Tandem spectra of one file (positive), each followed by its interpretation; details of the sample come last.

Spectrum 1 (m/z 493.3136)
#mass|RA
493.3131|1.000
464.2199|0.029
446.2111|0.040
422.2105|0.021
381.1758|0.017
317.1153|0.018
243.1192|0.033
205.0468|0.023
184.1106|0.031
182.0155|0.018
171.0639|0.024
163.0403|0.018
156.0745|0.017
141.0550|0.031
Tentative composition C26H46NaO7+. Another ion of the same compound would help confirm this. Retention time: 327 s.

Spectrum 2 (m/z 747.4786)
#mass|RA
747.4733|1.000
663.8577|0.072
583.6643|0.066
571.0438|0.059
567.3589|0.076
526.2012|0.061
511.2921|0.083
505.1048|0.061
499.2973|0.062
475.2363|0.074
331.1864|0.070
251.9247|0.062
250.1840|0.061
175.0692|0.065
Tentative composition C40H64N6NaO6+. Another ion of the same compound would help confirm this. Retention time: 268 s.

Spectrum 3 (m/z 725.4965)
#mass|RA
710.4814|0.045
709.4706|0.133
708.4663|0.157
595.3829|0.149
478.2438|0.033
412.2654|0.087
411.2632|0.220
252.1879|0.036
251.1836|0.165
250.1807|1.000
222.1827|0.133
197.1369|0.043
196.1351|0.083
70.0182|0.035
Tentative composition C40H65N6O6+. Estimated probability 0.58. Retention time: 276 s.
Ranked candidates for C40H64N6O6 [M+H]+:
- Almiramide B, C#CCCCCC(C)C(=O)N(C)C(C(=O)N(C)C(C(=O)NC(C(=O)N(C)C(C)C(=O)N(C)C(Cc1ccccc1)C(N)=O)C(C)C)C(C)C)C(C)C, p=0.38
- not listed, p=0.62
Assigned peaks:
- 709.4706: C39H61N6O6+ (CH4 lost)
- 708.4663: C40H62N5O6+ (NH3 lost)
- 250.1807: C15H24NO2+
- 196.1351: C11H18NO2+

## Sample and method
Organism: Cyanobacteria
Mass spectrometer: maXis
Preparation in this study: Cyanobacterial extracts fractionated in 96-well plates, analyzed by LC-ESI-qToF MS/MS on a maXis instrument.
Method: LC-ESI-qToF MS/MS, maXis
Dataset: Cyanobacteria
Repository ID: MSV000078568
